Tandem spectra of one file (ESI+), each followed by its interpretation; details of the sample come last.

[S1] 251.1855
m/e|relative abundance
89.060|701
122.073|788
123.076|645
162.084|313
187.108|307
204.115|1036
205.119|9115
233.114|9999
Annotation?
Composition C12H27O5+; not identified further. This scan alone may not settle the call. Much of the strong signal is not assigned to this ion. Elutes at 346 s.

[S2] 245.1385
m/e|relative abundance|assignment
83.086|9999|C6H11+
111.081|7494|C7H11O+
139.075|3491|C8H11O2+
143.107|1243|C8H15O2+
157.086|5761|C8H13O3+ loss of C4H8O2
170.118|1219|
175.097|5331|C8H15O4+ loss of C4H6O
189.112|5131|C9H17O4+ loss of C3H4O
228.103|1284|
245.139|6220|precursor
What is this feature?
Likely formula C12H20O5 ([M+H]+, ion C12H21O5+). Estimated probability 0.85. Elutes at 340 s.

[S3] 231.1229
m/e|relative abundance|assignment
85.065|2690|C5H9O+
97.065|1283|C6H9O+
101.060|9999|C5H9O2+
111.080|453|C7H11O+
115.076|1567|C6H11O2+
119.086|838|C9H11+
129.055|9086|C6H9O3+
159.117|460|
173.060|456|
213.128|364|
Which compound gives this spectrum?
Likely formula C11H18O5 ([M+H]+, ion C11H19O5+). Estimated probability 0.76. Elutes at 371 s.

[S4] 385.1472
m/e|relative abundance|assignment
117.091|261|C6H13O2+
118.094|124|
127.037|162|C4H8NaO3+
195.063|2119|C8H12NaO4+
213.073|3154|C8H14NaO5+
281.100|2710|C12H18NaO6+
299.110|2505|C12H20NaO7+ loss of C4H6O2
350.108|111|
368.273|98|
385.147|9999|precursor
Annotation?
Likely CC(O)CC(=O)OC(C)CC(=O)OC(C)CC(=O)OC(C)CC(=O)O (C16H26O9, [M+Na]+). Class: Carboxylic acids and derivatives. Estimated probability 0.78. Elutes at 380 s.
Ranked candidates for C16H26O9 [M+Na]+: CC(O)CC(=O)OC(C)CC(=O)OC(C)CC(=O)OC(C)CC(=O)O, p=0.78; none of these, p=0.22

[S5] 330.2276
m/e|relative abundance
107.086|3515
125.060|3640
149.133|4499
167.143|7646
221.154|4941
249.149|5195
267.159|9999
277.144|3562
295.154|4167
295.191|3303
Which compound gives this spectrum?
Precursor loses H2O + NH3 to 295.191. Low-mass fragments fit 167.143 C11H19O+, 149.133 C11H17+, 125.060 C7H9O2+, 107.086 C8H11+. Ranked ion formulas (unconfirmed): C17H32NO5+, score 0.40. Elutes at 358 s.

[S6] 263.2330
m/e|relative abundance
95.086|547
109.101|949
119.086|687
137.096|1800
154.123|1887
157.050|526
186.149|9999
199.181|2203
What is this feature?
Ranked ion formulas (unconfirmed): C13H31N2O3+, score 0.45. Elutes at 356 s.

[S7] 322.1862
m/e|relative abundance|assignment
83.049|488|C5H7O+
89.060|547|C4H9O2+
101.060|314|
111.044|1332|C6H7O2+
129.055|489|C6H9O3+
155.070|9286|C8H11O3+
173.081|6113|C8H13O4+
217.107|3491|C10H17O5+
261.133|1146|C12H21O6+ loss of C2H7NO
305.160|9999|C14H25O7+ loss of NH3
Best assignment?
[M+NH4]+ of C14H24O7; best candidate, uncertain: 1,4,7,10,13-pentaoxacyclononadecane-14,19-dione, O=C1CCCCC(=O)OCCOCCOCCOCCO1. Estimated probability 0.53. Elutes at 335 s.
Ranked candidates for C14H24O7 [M+NH4]+: 1,4,7,10,13-pentaoxacyclononadecane-14,19-dione, O=C1CCCCC(=O)OCCOCCOCCOCCO1, p=0.53; none of these, p=0.47

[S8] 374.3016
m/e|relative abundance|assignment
88.112|705|C5H14N+
114.091|7699|C6H12NO+
170.154|3413|C10H20NO+
197.165|387|
198.149|9999|C11H20NO2+
224.129|349|
242.139|1201|
311.233|304|
329.244|8417|C17H33N2O4+ loss of C2H7N
Annotation?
Tentative composition C19H40N3O4+. Estimated probability 0.55. Elutes at 372 s.

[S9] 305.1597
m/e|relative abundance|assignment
83.049|1433|C5H7O+
98.096|1091|
101.060|1341|C5H9O2+
111.044|1576|C6H7O2+
126.091|4011|
127.075|1146|C7H11O2+
155.070|9999|C8H11O3+
173.081|4130|C8H13O4+
217.106|2262|C10H17O5+ loss of C4H8O2
287.165|1136|
Best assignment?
Likely formula C14H24O7 ([M+H]+, ion C14H25O7+). Estimated probability 0.84. Elutes at 336 s.

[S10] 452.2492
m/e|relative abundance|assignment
75.044|9999|C3H7O2+
89.060|742|C4H9O2+
93.055|2744|C3H9O3+
105.055|1105|C4H9O3+
123.065|815|C4H11O4+
165.076|575|C6H13O5+
173.081|1437|C8H13O4+
210.149|1201|C12H20NO2+
417.147|734|
452.246|536|precursor
Best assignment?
Likely formula C20H34O10 ([M+NH4]+, ion C20H38NO10+). This scan alone may not settle the call. Estimated probability 0.78. Elutes at 359 s.

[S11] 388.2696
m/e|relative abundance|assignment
217.159|2842|
241.144|2876|C13H21O4+
245.154|2705|
263.164|3779|
281.175|3325|
285.170|2807|C15H25O5+
289.180|4426|C18H25O3+ loss of C2H13NO3
307.191|5810|C18H27O4+ loss of C2H11NO2
325.201|9999|C18H29O5+ loss of C2H9NO
388.275|3693|
Best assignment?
Tentative composition C20H38NO6+. Estimated probability 0.76. Elutes at 344 s.

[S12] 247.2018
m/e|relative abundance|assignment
107.086|733|C8H11+
113.060|5200|C6H9O2+
125.096|991|C8H13O+
131.070|4116|C6H11O3+
135.081|823|C9H11O+
153.091|878|
170.118|9999|C9H16NO2+ loss of C3H11NO
189.112|707|
202.144|3244|C10H20NO3+ loss of C2H7N
203.128|1097|
Identity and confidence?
Tentative composition C12H27N2O3+. This ion alone may not settle the call. Estimated probability 0.75. Elutes at 342 s.

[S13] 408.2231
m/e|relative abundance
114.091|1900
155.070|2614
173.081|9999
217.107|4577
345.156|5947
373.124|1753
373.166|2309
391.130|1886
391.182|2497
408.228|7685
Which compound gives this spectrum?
Low-mass fragments fit 173.081 C8H13O4+, 155.070 C8H11O3+, 114.091 C6H12NO+. Elutes at 345 s.

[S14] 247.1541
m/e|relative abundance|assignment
107.086|335|
108.089|507|
113.060|9999|C6H9O2+
123.117|429|C9H15+
124.120|1048|
131.070|1010|C6H11O3+
Which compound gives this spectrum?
Likely formula C12H22O5 ([M+H]+, ion C12H23O5+). Estimated probability 0.83. Elutes at 363 s.

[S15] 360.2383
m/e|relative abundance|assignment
100.076|7787|
170.154|3530|C10H20NO+
198.149|9999|C11H20NO2+
205.123|902|
233.117|825|
251.128|1507|
289.180|1488|C18H25O3+ loss of H9NO3
307.190|1694|C18H27O4+ loss of 2 H2O + NH3
315.228|7743|
325.201|1776|C18H29O5+ loss of H2O + NH3
Identity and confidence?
Composition C18H34NO6+; not identified further. This scan alone may not settle the call. Estimated probability 0.93. Elutes at 343 s.

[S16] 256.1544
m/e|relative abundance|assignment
95.049|1123|C6H7O+
96.081|1175|
105.034|1924|C7H5O+
143.107|4765|C8H15O2+
149.060|9999|
166.123|5229|C10H16NO+ loss of C3H6O3
180.138|2605|C11H18NO+ loss of C2H4O3
203.106|1980|C13H15O2+ loss of 2 H2O + NH3
221.118|3994|C13H17O3+ loss of H2O + NH3
239.127|2729|C13H19O4+ loss of NH3
Best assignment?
Composition C13H22NO4+; not identified further. May be an in-source fragment. Estimated probability 0.97. Elutes at 351 s.

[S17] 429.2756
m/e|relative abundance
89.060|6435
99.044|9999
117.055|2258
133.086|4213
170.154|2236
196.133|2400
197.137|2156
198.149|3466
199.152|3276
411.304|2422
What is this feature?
Low-mass fragments fit 170.154 C10H20NO+, 133.086 C6H13O3+, 117.055 C5H9O3+, 99.044 C5H7O2+, 89.060 C4H9O2+. Commonly read as 133.086 (polyethylene glycol unit), 89.060 (polyethylene glycol unit), though other structures fit. Elutes at 372 s.

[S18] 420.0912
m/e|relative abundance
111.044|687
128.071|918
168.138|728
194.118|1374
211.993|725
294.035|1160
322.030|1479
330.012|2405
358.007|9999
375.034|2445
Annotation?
Precursor loses C2H7N to 375.034. Low-mass fragments fit 168.138 C10H18NO+, 128.071 C6H10NO2+, 111.044 C6H7O2+. Ranked ion formulas (unconfirmed): C17H24Cl2N3O3S+, score 0.09. Elutes at 365 s.

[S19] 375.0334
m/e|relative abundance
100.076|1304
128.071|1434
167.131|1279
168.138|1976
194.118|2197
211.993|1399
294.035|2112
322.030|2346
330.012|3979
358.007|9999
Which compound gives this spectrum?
Precursor loses NH3 to 358.007, CH3NO to 330.012. Ranked ion formulas (unconfirmed): C15H17Cl2N2O3S+, score 0.66. The first would be C15H16Cl2N2O3S as [M+H]+. If C15H17Cl2N2O3S+: fragment formulas: 358.007 C15H14Cl2NO3S+, 330.012 C14H14Cl2NO2S+, 294.035 C14H13ClNO2S+, 211.993 C9H7ClNOS+, 194.118 C11H16NO2+, 128.071 C6H10NO2+, 100.076 C5H10NO+. Elutes at 365 s.

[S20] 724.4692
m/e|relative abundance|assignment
81.070|612|C6H9+
87.044|1623|C4H7O2+
89.060|9999|C4H9O2+
99.044|566|C5H7O2+
99.081|1593|C6H11O+
131.070|471|C6H11O3+
133.086|8266|C6H13O3+
143.107|748|C8H15O2+
177.112|1467|C8H17O4+
187.133|449|C10H19O3+
Which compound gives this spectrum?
Tentative composition C32H70NO16+. Estimated probability 0.59. Elutes at 351 s.
Ranked candidates for C32H66O16 [M+NH4]+: OCCOCCOCCOCCOCCOCCOCCOCCCCOCCOCCOCCOCCOCCOCCOCCO (in silico), p=0.11; CCOCCOCCOCCOCCOCCOCCOCCOCCOCCOCCOCCOCCOCCOCCOCCO, p=0.04; none of these, p=0.85

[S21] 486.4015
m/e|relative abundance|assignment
170.154|2385|C10H20NO+
198.149|6108|C11H20NO2+
209.165|1363|C12H21N2O+
210.149|6513|C12H20NO2+
244.202|2127|C12H26N3O2+
297.254|1376|C17H33N2O2+
314.280|1737|C17H36N3O2+
337.213|1582|
424.317|2900|
441.344|9999|C23H45N4O4+ loss of C2H7N
What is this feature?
Tentative composition C25H52N5O4+. Estimated probability 0.64. Elutes at 355 s.

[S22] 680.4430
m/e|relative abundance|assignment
81.070|980|C6H9+
87.044|2026|C4H7O2+
89.060|9999|C4H9O2+
99.044|529|C5H7O2+
99.081|2068|C6H11O+
133.086|7592|C6H13O3+
143.107|1153|C8H15O2+
177.112|1548|C8H17O4+
187.133|492|C10H19O3+
663.416|656|C30H63O15+ loss of NH3
Which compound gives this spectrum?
Tentatively OCCOCCOCCOCCOCCOCCOCCCCOCCOCCOCCOCCOCCOCCOCCO or a related isomer (C30H62O15, [M+NH4]+). Class: Organooxygen compounds. Estimated probability 0.52. Elutes at 341 s.
Ranked candidates for C30H62O15 [M+NH4]+: CCOCCOCCOCCOCCOCCOCCOCCOCCOCCOCCOCCOCCOCCOCCO, p=0.30; OCCOCCOCCOCCOCCOCCOCCCCOCCOCCOCCOCCOCCOCCOCCO, p=0.17; none of these, p=0.53

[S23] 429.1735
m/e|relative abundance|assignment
89.060|158|C4H9O2+
155.070|254|C8H11O3+
173.081|382|C8H13O4+
257.100|3923|C10H18NaO6+
283.115|1129|C12H20NaO6+
429.173|9999|precursor
Best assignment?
Tentatively O=C(O)CCCCC(=O)OCCOCCOCCOC(=O)CCCCC(=O)O or a related isomer (C18H30O10, [M+Na]+). Class: Carboxylic acids and derivatives. Estimated probability 0.51. Elutes at 358 s.
Ranked candidates for C18H30O10 [M+Na]+: O=C(O)CCCCC(=O)OCCOCCOCCOC(=O)CCCCC(=O)O, p=0.38; none of these, p=0.62

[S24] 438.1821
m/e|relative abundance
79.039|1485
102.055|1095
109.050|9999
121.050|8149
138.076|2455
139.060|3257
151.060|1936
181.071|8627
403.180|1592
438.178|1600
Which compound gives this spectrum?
Low-mass fragments fit 151.060 C5H11O5+, 121.050 C4H9O4+, 109.050 C3H9O4+, 102.055 C4H8NO2+, 79.039 C2H7O3+. Elutes at 353 s.

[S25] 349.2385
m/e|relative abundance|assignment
89.060|2763|
99.044|458|C5H7O2+
100.076|9999|
101.060|500|C5H9O2+
122.073|1076|C8H10O+•
133.086|1698|
192.102|479|
204.115|5141|C13H16O2+•
228.123|711|
232.110|9599|C14H16O3+•
Which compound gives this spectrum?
Tentative composition C21H33O4+. This scan alone may not settle the call. Estimated probability 0.69. Elutes at 344 s.

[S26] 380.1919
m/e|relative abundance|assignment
87.044|9999|C4H7O2+
105.055|2189|C4H9O3+
155.070|7821|C8H11O3+
173.081|4585|C8H13O4+
191.091|3254|C8H15O5+
241.107|578|
259.118|3178|C12H19O6+
277.128|1369|C12H21O7+
Identity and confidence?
Likely CC(O)CC(=O)OC(C)CC(=O)OC(C)CC(=O)OC(C)CC(=O)O (C16H26O9, [M+NH4]+). Class: Carboxylic acids and derivatives. Estimated probability 0.71. Elutes at 380 s.
Ranked candidates for C16H26O9 [M+NH4]+: CC(O)CC(=O)OC(C)CC(=O)OC(C)CC(=O)OC(C)CC(=O)O, p=0.71; none of these, p=0.29

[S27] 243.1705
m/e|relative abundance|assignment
85.065|477|C5H9O+
88.112|1094|C5H14N+
111.081|442|C7H11O+
139.075|309|
170.154|7499|C10H20NO+ loss of C2H3NO2
198.149|9999|C11H20NO2+ loss of CH3NO
207.138|578|
225.149|737|
Best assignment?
Likely formula C12H22N2O3 ([M+H]+, ion C12H23N2O3+). Estimated probability 0.88. Elutes at 356 s.

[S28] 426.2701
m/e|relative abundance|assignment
81.070|3315|C6H9+
89.060|7079|C4H9O2+
99.044|9999|C5H7O2+
99.081|4919|C6H11O+
133.086|5004|C6H13O3+
215.128|2646|C11H19O4+
259.154|3303|
345.170|2619|
373.165|2558|
391.177|4809|
Annotation?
Likely formula C19H36O9 ([M+NH4]+, ion C19H40NO9+). Estimated probability 0.89. Elutes at 377 s.

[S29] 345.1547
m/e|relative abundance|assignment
83.049|2372|C5H7O+
111.044|2367|C6H7O2+
114.091|3237|
155.070|9999|C8H11O3+
173.081|7060|C8H13O4+
196.134|1146|
214.144|2148|
217.107|3139|C10H17O5+
327.229|1174|
345.156|4123|precursor
What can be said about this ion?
Tentative composition C16H25O8+. Estimated probability 0.80. Elutes at 346 s.

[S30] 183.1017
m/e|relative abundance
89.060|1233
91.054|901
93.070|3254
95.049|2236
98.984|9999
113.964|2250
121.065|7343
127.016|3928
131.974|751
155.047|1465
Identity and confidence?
Likely formula C10H14O3 ([M+H]+, ion C10H15O3+). Much of the strong signal is not assigned to this ion. Elutes at 339 s.

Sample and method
Source given for the study: environmental samples
Mass spectrometer: Q Exactive
Sample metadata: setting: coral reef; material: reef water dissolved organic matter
Project: Moorea2021 Diel PearlJam Recharge
